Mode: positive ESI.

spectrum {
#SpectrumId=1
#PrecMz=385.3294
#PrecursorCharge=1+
> 50.905,36
> 55.055,55 <C4H7+>
> 57.071,657 <C4H9+>
> 59.061,706
> 64.064,39
> 71.086,685 <C5H11+>
> 83.050,167 <C5H7O+>
> 85.102,469 <C6H13+>
> 87.044,53 <C4H7O2+>
> 88.113,177
> 91.930,332
> 95.086,54 <C7H11+>
> 97.065,49 <C6H9O+>
> 101.060,777 <C5H9O2+>
> 102.128,80
> 103.076,351 <C5H11O2+>
> 109.065,95 <C7H9O+>
> 111.045,920 <C6H7O2+>
> 129.055,1000 <C6H9O3+>
> 130.059,46
> 147.065,390 <C6H11O4+>
> 185.117,622 <C10H17O3+>
> 186.122,55
> 203.128,197 <C10H19O4+>
> 299.827,39
> 338.343,73
> 367.335,55
}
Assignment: Likely formula C23H44O4 ([M+H]+, ion C23H45O4+). Estimated probability 0.77. Elutes at 1076 s.
Chance of each structure for C23H44O4 [M+H]+: CCCCCCCCCCCCCOC(=O)CCCCC(=O)OCC(C)C (in silico) 8% | CCCCCCCCCCCCCOC(=O)CCCCC(=O)OCCCC (in silico) 3% | not listed 89%

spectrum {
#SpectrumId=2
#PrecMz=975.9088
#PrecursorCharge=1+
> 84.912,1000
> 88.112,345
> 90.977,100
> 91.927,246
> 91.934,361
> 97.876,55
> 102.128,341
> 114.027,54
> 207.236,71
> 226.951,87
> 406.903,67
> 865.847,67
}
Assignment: Best ion formula, uncertain: C61H119N2O6+. This ion alone may not settle the call. Much of the strong signal is not assigned to this ion. Elutes at 1057 s.

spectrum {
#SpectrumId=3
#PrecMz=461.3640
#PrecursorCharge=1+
> 57.071,738 <C4H9+>
> 59.061,688
> 59.944,57
> 71.086,810 <C5H11+>
> 78.876,53
> 85.102,1000 <C6H13+>
> 88.113,237
> 90.977,94
> 91.929,63
> 99.117,91 <C7H15+>
> 104.993,75
> 141.996,62
> 149.023,992 <C8H5O3+>
> 156.012,73
> 172.980,75
> 188.994,55
}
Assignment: Tentatively CC(C)CCCCCCCCOC(=O)c1ccccc1C(=O)OCCCCCCCC(C)C or a related isomer (C29H48O4, [M+H]+). Estimated probability 0.51. Elutes at 1065 s.
Chance of each structure for C29H48O4 [M+H]+: CC(C)CCCCCCCCOC(=O)c1ccccc1C(=O)OCCCCCCCC(C)C 8% | 1-O-decyl 2-O-undecyl benzene-1,2-dicarboxylate, CCCCCCCCCCCOC(=O)c1ccccc1C(=O)OCCCCCCCCCC 8% | CC(C)CCCCCCCCCCOC(=O)c1ccccc1C(=O)OCCCCCC(C)C 5% | 1-O-decyl 2-O-(9-methyldecyl) benzene-1,2-dicarboxylate, CCCCCCCCCCOC(=O)c1ccccc1C(=O)OCCCCCCCCC(C)C 4% | 2-O-(8-methylnonyl) 1-O-undecyl benzene-1,2-dicarboxylate, CCCCCCCCCCCOC(=O)c1ccccc1C(=O)OCCCCCCCC(C)C 3% | not listed 72%

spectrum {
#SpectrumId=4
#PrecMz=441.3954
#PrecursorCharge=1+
> 55.055,65 <C4H7+>
> 57.071,496 <C4H9+>
> 59.061,1000
> 61.064,27
> 71.086,721 <C5H11+>
> 83.050,71 <C5H7O+>
> 85.102,326 <C6H13+>
> 87.045,51 <C4H7O2+>
> 88.113,412
> 89.060,44
> 90.977,62
> 91.055,37
> 91.929,199
> 101.060,613 <C5H9O2+>
> 102.128,171
> 111.045,444 <C6H7O2+>
> 113.133,39
> 129.055,634 <C6H9O3+>
> 131.110,43
> 147.066,483 <C6H11O4+>
> 241.179,89 <C14H25O3+>
> 311.258,154 <C19H35O3+>
> 432.309,46
}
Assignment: Likely formula C27H52O4 ([M+H]+, ion C27H53O4+). Estimated probability 0.90. Elutes at 1068 s.
Chance of each structure for C27H52O4 [M+H]+: CCCCCCCCCCCCCOC(=O)CCCCC(=O)OCCCCCCCC (in silico) 14% | not listed 86%

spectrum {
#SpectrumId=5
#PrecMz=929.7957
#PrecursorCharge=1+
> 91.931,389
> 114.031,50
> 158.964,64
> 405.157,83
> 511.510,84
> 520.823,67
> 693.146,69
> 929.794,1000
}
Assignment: Ion formula C57H110KO6+; adduct and structure open. This ion alone may not settle the call. Elutes at 1058 s.

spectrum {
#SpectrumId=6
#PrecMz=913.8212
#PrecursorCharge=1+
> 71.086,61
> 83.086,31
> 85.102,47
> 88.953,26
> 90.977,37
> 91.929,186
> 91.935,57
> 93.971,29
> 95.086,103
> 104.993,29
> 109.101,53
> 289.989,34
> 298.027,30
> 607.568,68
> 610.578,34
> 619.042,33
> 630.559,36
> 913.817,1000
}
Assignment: Ion formula C57H110NaO6+; adduct and structure open. This ion alone may not settle the call. Elutes at 1057 s.

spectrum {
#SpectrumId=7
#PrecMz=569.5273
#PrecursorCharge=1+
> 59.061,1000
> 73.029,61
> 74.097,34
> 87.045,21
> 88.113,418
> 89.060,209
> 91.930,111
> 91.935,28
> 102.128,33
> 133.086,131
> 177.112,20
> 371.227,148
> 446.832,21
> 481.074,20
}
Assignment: Low-mass fragments fit 89.060 C4H9O2+, 88.113 C5H14N+, 73.029 C3H5O2+, 59.061 C2H7N2+. Elutes at 1051 s.

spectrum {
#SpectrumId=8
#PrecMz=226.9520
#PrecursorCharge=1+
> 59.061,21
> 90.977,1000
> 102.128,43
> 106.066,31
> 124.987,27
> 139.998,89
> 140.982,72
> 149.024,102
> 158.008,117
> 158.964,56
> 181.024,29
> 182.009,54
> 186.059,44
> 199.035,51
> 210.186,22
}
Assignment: Likely salt cluster ion: C3HO4F3Na3+. Estimated probability 0.94. Elutes at 1064 s.

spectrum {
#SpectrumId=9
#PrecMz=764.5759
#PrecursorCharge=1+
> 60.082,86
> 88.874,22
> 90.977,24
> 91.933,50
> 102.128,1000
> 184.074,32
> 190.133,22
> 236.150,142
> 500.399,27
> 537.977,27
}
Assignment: Low-mass fragments fit 102.128 C6H16N+, 60.082 C3H10N+. Elutes at 1068 s.

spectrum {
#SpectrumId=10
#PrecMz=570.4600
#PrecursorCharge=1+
> 59.061,911
> 62.982,29
> 71.086,24
> 73.029,37
> 74.097,120
> 80.949,35
> 88.113,1000
> 89.060,464 <C4H9O2+>
> 90.978,40
> 91.932,115
> 102.128,152
> 104.993,30
> 133.086,276 <C6H13O3+>
> 177.112,51 <C8H17O4+>
> 240.967,38
> 258.970,28
> 371.228,298 <C16H35O9+>
> 372.232,44
> 570.458,129 <precursor>
}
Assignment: Best ion formula, uncertain: C29H64NO9+. This spectrum alone may not be enough to confirm it. Estimated probability 0.71. Elutes at 1078 s.

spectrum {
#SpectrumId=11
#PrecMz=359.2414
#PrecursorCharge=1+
> 52.963,9
> 57.071,80 <C4H9+>
> 67.055,17 <C5H7+>
> 69.071,19 <C5H9+>
> 71.086,121 <C5H11+>
> 80.948,13
> 81.071,52 <C6H9+>
> 83.086,50 <C6H11+>
> 85.102,27 <C6H13+>
> 88.112,18
> 90.977,19
> 91.929,36
> 91.934,14
> 95.086,41 <C7H11+>
> 97.102,46 <C7H13+>
> 109.101,20 <C8H13+>
> 111.044,14 <C6H7O2+>
> 111.117,18 <C8H15+>
> 150.901,11
> 267.268,18
> 341.306,106
> 342.309,15
> 354.434,13
> 359.241,1000 <precursor>
}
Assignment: Likely formula C17H36O6 ([M+Na]+, ion C17H36NaO6+). This ion alone may not settle the call. Estimated probability 0.85. Elutes at 1060 s.

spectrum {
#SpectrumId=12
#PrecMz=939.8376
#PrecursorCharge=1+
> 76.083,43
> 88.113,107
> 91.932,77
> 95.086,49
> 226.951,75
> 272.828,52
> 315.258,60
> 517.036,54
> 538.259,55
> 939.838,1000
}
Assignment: Best ion formula, uncertain: C56H111N2O8+. A better scan would help confirm this. Elutes at 1060 s.

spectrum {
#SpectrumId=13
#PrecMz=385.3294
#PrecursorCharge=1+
> 55.055,87 <C4H7+>
> 57.071,660 <C4H9+>
> 59.061,591
> 71.086,655 <C5H11+>
> 81.070,60 <C6H9+>
> 82.914,42
> 83.050,203 <C5H7O+>
> 85.102,376 <C6H13+>
> 88.113,277
> 90.977,79
> 91.930,46
> 97.065,85 <C6H9O+>
> 99.118,41 <C7H15+>
> 101.060,703 <C5H9O2+>
> 103.076,389 <C5H11O2+>
> 109.065,101 <C7H9O+>
> 111.044,929 <C6H7O2+>
> 112.048,54
> 129.055,1000 <C6H9O3+>
> 133.101,53 <C10H13+>
> 147.065,328 <C6H11O4+>
> 185.117,624 <C10H17O3+>
> 203.128,81 <C10H19O4+>
> 226.035,49
> 250.880,50
> 280.321,46
> 311.261,76 <C19H35O3+ (loss of C4H10O)>
> 367.338,60
}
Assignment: Likely formula C23H44O4 ([M+H]+, ion C23H45O4+). Estimated probability 0.77. Elutes at 1053 s.
Chance of each structure for C23H44O4 [M+H]+: CCCCCCCCCCCCCOC(=O)CCCCC(=O)OCC(C)C (in silico) 8% | CCCCCCCCCCCCCOC(=O)CCCCC(=O)OCCCC (in silico) 3% | not listed 89%

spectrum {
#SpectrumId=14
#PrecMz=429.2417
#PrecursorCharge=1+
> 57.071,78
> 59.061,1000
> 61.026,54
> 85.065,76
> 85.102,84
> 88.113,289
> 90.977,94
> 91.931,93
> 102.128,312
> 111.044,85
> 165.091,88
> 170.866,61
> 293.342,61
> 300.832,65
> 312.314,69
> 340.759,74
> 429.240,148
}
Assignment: Low-mass fragments fit 102.128 C6H16N+, 88.113 C5H14N+, 85.102 C6H13+, 59.061 C2H7N2+, 57.071 C4H9+. Ranked ion formulas (unconfirmed): C21H37N2O5S+ 0.11; C24H34ClN4O+ 0.09. Elutes at 1080 s.

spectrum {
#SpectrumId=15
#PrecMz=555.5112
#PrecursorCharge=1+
> 59.061,1000 <C2H7N2+>
> 73.029,79 <C3H5O2+>
> 87.045,24
> 88.113,181 <C5H14N+>
> 89.060,223
> 91.933,30
> 102.128,40 <C6H16N+>
> 133.086,138
> 199.894,24
> 210.256,23
> 307.328,24
> 366.799,20
> 371.228,82
> 475.744,22
> 507.413,22
}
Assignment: Best ion formula, uncertain: C33H67N2O4+. This ion alone may not settle the call. Estimated probability 0.52. Elutes at 1062 s.

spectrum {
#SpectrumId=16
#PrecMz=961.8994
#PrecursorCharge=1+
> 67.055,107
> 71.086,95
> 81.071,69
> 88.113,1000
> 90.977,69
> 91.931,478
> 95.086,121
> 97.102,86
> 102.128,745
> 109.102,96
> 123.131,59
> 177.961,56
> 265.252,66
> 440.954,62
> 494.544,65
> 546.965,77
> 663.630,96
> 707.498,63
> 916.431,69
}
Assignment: Ion formula C61H118NO6+; adduct and structure open. The selected precursor is its M+1 isotope peak. Estimated probability 0.91. Elutes at 1053 s.

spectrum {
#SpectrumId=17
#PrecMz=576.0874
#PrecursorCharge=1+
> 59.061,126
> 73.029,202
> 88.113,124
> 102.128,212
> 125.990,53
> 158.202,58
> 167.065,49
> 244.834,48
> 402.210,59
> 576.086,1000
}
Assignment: Low-mass fragments fit 102.128 C6H16N+, 88.113 C5H14N+, 73.029 C3H5O2+, 59.061 C2H7N2+. Elutes at 1071 s.

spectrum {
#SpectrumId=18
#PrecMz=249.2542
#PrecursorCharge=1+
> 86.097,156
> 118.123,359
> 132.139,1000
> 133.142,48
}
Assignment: Low-mass fragments fit 132.139 C7H18NO+, 118.123 C6H16NO+. Elutes at 1058 s.

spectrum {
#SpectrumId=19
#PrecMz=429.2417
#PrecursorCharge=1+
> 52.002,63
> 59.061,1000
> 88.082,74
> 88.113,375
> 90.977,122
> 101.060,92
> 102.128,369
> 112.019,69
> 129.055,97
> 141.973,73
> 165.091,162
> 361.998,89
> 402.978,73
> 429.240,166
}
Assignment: Low-mass fragments fit 102.128 C6H16N+, 88.113 C5H14N+, 59.061 C2H7N2+. Ranked ion formulas (unconfirmed): C21H37N2O5S+ 0.18. Elutes at 1050 s.

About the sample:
Species: Homo sapiens
Instrument: Q-Exactive
Preparation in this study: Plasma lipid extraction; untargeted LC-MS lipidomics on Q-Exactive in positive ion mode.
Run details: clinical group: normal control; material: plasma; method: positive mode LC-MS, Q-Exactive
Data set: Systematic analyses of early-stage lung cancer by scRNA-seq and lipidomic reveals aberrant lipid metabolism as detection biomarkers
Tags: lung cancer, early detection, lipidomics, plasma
